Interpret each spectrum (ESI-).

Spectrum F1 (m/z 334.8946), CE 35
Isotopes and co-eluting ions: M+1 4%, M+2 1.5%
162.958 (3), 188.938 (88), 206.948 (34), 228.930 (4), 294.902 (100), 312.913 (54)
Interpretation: Reads as inorganic or metal-containing ion. (p = 0.80). RT 1088 s.

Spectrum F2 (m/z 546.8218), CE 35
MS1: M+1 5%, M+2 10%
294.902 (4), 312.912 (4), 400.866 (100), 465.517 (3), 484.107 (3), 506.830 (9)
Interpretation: Reads as inorganic or metal-containing ion. (p = 0.80). RT 1091 s.

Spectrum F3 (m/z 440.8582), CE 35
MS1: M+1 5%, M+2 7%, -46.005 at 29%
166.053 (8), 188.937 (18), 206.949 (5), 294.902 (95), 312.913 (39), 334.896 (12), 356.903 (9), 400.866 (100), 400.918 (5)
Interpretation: Reads as inorganic or metal-containing ion. (p = 0.80). RT 1078 s.

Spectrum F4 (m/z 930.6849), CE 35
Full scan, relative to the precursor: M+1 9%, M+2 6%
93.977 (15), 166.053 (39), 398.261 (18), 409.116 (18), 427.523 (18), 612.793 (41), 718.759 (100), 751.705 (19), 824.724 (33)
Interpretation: Ion formula probably C51H96NO13-. This scan alone may not settle the call. Some main peaks are unassigned, so the spectrum may be mixed. RT 1088 s.

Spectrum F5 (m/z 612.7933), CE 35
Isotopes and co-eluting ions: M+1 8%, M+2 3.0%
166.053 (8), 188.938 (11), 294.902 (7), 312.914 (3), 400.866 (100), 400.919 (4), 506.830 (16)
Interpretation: Reads as inorganic or metal-containing ion. (p = 0.80). RT 1084 s.

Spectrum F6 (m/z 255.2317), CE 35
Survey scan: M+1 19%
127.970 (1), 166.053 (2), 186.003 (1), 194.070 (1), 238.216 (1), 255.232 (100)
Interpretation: Ion formula probably C16H31O2-. RT 1078 s.

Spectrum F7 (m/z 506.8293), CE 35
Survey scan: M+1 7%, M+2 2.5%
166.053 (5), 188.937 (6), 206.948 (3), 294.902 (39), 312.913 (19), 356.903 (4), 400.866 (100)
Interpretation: Reads as inorganic or metal-containing ion. (p = 0.80). RT 1084 s.

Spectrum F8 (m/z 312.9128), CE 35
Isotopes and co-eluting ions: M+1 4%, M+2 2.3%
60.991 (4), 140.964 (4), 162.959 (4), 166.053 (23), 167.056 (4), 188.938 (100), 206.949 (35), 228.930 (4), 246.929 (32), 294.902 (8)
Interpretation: Reads as inorganic or metal-containing ion. (p = 0.80). RT 1077 s.

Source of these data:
Organism: Mus musculus
Mass spectrometer: Thermo Q Exactive Orbitrap
This injection: time: embryonic day 12; health: diabetic pregnancy (hyperglycemic); material: fetal heart; genotype: Akita diabetic dam; treatment: 13C-glucose infusion of dam for 3 hours; chromatography: HILIC; SeQuant ZIC-HILIC (150 x 2.1mm,5um)
Study: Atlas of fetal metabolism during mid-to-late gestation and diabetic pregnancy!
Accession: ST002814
